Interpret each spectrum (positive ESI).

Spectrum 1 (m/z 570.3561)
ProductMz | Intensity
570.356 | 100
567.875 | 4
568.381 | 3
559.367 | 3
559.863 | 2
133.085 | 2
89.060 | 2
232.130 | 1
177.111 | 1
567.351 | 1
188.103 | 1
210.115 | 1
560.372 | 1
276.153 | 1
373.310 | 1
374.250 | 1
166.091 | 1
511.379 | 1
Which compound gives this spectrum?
Small ions: 89.060 C4H9O2+. Possible markers: 89.060 (polyethylene glycol unit). Retention time: 7.7 min.

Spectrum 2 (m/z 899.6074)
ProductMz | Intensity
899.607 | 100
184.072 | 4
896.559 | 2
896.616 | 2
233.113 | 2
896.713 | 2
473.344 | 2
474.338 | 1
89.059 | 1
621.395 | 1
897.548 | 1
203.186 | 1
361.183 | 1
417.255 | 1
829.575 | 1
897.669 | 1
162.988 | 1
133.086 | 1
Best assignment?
Small ions: 133.086 C6H13O3+, 89.059 C4H9O2+. Possible markers: 133.086 (polyethylene glycol unit), 89.059 (polyethylene glycol unit). Retention time: 8.2 min.

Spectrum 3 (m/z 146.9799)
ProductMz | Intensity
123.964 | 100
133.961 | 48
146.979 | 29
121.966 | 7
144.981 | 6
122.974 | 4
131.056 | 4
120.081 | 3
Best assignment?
Reads as inorganic or metal-containing ion. Confidence 0.80. Retention time: 10.5 min.

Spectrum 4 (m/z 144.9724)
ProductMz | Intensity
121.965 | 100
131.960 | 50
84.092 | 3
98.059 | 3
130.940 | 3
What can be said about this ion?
Reads as inorganic or metal-containing ion. Confidence 0.65. Retention time: 9.4 min.

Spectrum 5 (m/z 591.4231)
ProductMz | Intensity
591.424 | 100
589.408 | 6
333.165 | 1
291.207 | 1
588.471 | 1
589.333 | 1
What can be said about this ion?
Candidate ion formulas, none certain: C33H60NaO7+ (score 0.29, explains 74%). Retention time: 8.3 min.

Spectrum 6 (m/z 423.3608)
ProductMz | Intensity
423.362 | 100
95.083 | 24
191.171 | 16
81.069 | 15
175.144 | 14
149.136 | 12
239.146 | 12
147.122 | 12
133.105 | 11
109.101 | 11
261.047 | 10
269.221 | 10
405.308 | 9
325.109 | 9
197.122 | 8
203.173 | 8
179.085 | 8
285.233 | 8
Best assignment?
Small ions: 109.101 C8H13+. Retention time: 8.6 min.

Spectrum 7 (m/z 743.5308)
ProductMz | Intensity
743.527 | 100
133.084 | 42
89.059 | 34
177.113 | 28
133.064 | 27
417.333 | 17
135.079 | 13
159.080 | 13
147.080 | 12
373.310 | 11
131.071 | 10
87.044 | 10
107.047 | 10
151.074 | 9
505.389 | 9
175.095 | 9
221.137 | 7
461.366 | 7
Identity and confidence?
Small ions: 89.059 C4H9O2+, 87.044 C4H7O2+. Possible markers: 89.059 (polyethylene glycol unit). Retention time: 7.8 min.

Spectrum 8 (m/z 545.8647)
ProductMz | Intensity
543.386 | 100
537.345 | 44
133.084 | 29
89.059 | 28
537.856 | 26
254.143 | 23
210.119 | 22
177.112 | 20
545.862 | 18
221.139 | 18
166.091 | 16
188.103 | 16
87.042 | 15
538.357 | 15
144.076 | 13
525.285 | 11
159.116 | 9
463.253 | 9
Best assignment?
Small ions: 159.116 C12H15+, 144.076 C5H10N3O2+. Retention time: 7.7 min.

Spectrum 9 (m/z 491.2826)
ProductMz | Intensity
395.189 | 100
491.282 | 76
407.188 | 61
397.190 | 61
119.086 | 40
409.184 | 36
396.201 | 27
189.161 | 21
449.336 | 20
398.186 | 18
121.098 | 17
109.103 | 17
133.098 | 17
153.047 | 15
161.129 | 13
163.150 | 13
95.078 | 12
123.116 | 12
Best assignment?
Small ions: 119.086 C9H11+. Retention time: 8.6 min.
